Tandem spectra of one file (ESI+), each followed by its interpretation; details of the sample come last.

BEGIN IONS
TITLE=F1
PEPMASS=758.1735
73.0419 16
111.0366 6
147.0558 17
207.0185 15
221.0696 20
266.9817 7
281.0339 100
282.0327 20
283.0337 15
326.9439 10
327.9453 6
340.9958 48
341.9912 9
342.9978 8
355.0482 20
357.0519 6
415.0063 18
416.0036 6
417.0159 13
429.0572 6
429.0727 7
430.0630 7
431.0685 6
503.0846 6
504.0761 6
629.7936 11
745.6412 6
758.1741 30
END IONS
Unassigned. RT = 6.2 min Energy setting: 15.

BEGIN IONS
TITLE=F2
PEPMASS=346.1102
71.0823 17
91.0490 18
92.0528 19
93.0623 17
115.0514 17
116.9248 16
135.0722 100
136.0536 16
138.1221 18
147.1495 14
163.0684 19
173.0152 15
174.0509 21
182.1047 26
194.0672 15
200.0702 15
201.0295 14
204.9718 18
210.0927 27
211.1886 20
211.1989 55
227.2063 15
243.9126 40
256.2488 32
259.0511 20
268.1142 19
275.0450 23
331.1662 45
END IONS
No confident match or formula. RT = 6.3 min Energy setting: 15.

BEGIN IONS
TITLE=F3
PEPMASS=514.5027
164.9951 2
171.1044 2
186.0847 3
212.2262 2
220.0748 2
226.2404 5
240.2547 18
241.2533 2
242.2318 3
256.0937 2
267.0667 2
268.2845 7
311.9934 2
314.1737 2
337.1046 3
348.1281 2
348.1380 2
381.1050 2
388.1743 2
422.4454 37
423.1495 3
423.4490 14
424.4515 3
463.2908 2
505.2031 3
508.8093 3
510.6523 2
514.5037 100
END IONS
Unassigned. RT = 6.3 min Energy setting: 15.

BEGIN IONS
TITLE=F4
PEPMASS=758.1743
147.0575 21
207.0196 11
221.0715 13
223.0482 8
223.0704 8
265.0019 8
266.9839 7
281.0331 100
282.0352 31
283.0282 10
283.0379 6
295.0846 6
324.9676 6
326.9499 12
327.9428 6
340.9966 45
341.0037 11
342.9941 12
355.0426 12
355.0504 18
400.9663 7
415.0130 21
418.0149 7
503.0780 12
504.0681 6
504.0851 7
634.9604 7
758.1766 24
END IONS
Formula candidates: C42H33NO11P+ (score 0.25, explains 97%). RT = 6.4 min Energy setting: 15.

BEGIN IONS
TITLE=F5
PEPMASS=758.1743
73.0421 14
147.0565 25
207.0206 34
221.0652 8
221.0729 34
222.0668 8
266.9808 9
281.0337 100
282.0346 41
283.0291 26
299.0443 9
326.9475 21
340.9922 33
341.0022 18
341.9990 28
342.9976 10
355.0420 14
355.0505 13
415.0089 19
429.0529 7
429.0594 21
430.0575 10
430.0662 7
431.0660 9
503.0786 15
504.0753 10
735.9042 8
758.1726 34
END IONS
Not annotated. RT = 6.4 min Energy setting: 15.

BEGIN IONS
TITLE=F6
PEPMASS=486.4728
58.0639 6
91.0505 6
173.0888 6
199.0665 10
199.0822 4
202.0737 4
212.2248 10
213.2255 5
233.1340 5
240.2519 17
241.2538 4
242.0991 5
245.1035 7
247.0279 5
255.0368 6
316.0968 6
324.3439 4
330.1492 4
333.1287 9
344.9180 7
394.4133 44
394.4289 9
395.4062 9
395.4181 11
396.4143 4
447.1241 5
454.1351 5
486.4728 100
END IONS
Mass differences fit C3H9NO2 to 395.4062. Fragments with one fitting formula: 58.0639 C3H8N+. RT = 6.4 min Energy setting: 15.

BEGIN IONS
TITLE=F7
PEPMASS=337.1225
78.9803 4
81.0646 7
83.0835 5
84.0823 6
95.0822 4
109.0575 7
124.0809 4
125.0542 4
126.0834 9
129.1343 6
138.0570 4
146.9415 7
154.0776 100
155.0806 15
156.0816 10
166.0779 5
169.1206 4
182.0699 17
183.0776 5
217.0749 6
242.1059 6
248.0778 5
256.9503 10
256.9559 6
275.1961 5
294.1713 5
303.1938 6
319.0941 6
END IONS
Fragments with one fitting formula: 84.0823 C5H10N+, 83.0835 C6H11+. RT = 6.4 min Energy setting: 15.

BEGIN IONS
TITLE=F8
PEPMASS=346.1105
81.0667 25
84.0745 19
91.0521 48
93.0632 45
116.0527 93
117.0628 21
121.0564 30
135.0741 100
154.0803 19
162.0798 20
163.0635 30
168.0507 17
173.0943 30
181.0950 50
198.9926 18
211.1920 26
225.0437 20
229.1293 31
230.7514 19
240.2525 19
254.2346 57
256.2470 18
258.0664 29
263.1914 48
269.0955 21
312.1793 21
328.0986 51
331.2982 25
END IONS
Mass differences fit H2O to 328.0986. RT = 6.5 min Energy setting: 15.

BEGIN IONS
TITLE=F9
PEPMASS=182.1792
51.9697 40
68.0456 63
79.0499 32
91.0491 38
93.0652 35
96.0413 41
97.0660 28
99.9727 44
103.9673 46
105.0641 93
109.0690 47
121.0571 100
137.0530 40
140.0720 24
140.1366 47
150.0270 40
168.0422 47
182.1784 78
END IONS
Not annotated. RT = 6.5 min Energy setting: 15.

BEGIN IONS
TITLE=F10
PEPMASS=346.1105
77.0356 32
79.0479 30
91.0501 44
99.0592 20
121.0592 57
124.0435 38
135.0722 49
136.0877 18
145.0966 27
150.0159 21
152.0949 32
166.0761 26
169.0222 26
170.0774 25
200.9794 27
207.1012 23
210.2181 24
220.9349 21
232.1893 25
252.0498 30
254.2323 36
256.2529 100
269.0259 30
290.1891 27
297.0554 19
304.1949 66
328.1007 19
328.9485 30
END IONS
Mass differences fit H2O to 328.1007, C6H8O6 to 170.0774. Fragments with one fitting formula: 169.0222 C6H5N2O4+. RT = 6.5 min Energy setting: 15.

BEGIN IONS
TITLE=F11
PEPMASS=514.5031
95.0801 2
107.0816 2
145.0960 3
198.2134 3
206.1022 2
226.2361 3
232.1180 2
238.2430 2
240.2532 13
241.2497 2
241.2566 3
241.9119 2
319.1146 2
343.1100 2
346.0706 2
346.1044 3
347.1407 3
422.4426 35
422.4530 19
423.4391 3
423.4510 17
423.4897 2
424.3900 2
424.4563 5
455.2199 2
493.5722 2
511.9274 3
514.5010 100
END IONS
Unknown. RT = 6.5 min Energy setting: 15.

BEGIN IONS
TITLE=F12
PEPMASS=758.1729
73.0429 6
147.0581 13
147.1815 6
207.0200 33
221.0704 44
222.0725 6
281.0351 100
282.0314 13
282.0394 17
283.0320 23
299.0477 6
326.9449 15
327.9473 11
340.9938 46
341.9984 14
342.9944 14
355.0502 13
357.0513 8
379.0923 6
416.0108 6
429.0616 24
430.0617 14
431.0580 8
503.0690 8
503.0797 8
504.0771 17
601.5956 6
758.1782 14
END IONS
No confident match or formula. RT = 6.6 min Energy setting: 15.

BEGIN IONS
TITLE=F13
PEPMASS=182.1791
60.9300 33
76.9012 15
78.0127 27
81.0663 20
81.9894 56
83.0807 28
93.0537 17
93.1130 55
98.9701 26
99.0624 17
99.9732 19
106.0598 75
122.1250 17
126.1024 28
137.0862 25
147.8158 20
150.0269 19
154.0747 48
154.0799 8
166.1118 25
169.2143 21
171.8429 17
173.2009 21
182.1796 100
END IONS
No annotation. RT = 6.6 min Energy setting: 15.

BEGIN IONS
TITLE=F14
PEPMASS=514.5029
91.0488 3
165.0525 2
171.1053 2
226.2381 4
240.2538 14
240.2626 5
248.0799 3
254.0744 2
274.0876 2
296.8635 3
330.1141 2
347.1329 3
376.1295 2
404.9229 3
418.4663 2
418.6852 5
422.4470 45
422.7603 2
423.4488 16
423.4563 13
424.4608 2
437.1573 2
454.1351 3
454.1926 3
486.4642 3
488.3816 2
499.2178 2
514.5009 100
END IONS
No annotation. RT = 6.7 min Energy setting: 15.

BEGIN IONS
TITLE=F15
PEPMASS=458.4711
112.0748 4
143.9356 5
161.0603 3
189.0939 5
198.1114 5
198.2184 4
199.2240 5
212.2368 39 C14H30N+
215.1231 3
233.1296 3
251.1363 7
253.0851 4
273.1497 11
290.2861 10 C20H36N+
294.0746 5
312.0306 5
317.0287 4
339.4041 4
341.0207 4
360.1366 4
366.4102 59 C25H52N+ loss of C7H8
367.4133 19
370.2664 5
373.1442 4
383.2686 5
423.7194 6
443.1179 5
458.4714 100 C32H60N+ precursor
END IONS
Tentatively benzyl-didodecyl-methylazanium, CCCCCCCCCCCC[N+](C)(CCCCCCCCCCCC)Cc1ccccc1 or a related isomer (C32H60N, [M]+). Likely class: Benzene and substituted derivatives. RT = 6.7 min Energy setting: 15.
Ranked candidates: benzyl-didodecyl-methylazanium, CCCCCCCCCCCC[N+](C)(CCCCCCCCCCCC)Cc1ccccc1 as [M]+ (0.51) | benzyl-propyl-di(undecyl)azanium, CCCCCCCCCCC[N+](CCC)(CCCCCCCCCCC)Cc1ccccc1 as [M]+ (0.05) | N-dodecyl-N-(2-phenylethyl)dodecan-1-amine, CCCCCCCCCCCCN(CCCCCCCCCCCC)CCc1ccccc1 as [M+H]+ (0.03) | none of these (0.41)

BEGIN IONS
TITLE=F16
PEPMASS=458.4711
91.0541 12 C7H7+
95.0854 6 C7H11+
150.0570 4
154.0906 3
159.9542 7
168.0637 3
177.1300 4
192.9619 3
210.9728 4
212.2392 40
213.2359 3
216.0343 3
224.1177 3
232.0956 4
246.0987 3
262.1094 3
268.9254 5
282.0925 4
285.9517 4
294.1869 3
366.4072 66 C25H52N+ loss of C7H8
367.4148 22
385.8703 3
424.1036 3
426.1287 4
427.1516 5
439.4996 7
458.4720 100 C32H60N+ precursor
END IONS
Ion formula probably C32H60N+. This scan alone may not settle the call. RT = 6.7 min Energy setting: 15.
Ranked candidates for C32H60N [M]+: benzyl-didodecyl-methylazanium, CCCCCCCCCCCC[N+](C)(CCCCCCCCCCCC)Cc1ccccc1 (0.32) | benzyl-propyl-di(undecyl)azanium, CCCCCCCCCCC[N+](CCC)(CCCCCCCCCCC)Cc1ccccc1 (0.03) | none of these (0.65)

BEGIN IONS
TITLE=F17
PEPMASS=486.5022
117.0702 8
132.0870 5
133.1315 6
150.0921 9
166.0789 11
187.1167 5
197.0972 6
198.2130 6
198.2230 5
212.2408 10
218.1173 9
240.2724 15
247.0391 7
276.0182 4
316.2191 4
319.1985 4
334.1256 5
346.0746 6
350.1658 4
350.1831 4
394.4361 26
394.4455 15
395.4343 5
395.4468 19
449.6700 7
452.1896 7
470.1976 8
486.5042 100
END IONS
Ion formula probably C34H64N+. This spectrum alone may not be enough to confirm it. RT = 6.8 min Energy setting: 15.

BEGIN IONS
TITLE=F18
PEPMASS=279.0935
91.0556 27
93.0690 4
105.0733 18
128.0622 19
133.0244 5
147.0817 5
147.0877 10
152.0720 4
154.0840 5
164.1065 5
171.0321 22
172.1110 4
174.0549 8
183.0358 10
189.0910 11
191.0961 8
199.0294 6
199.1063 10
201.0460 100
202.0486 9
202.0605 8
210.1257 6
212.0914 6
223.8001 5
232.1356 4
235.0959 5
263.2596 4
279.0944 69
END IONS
Triphenylphosphine oxide, O=P(c1ccccc1)(c1ccccc1)c1ccccc1; C18H15OP, [M+H]+. No standard was run. RT = 6.8 min Energy setting: 15.

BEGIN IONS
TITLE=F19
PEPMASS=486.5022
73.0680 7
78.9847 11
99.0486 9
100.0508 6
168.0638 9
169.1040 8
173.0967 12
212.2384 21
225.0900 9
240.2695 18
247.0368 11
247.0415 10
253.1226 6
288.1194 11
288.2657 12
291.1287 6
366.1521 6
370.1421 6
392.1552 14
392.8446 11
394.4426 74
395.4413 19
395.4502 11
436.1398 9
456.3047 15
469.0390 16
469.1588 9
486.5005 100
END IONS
Ion formula probably C34H64N+. This spectrum alone may not be enough to confirm it. RT = 6.8 min Energy setting: 15.

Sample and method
Acquired on: Waters SYNAPT G2-S
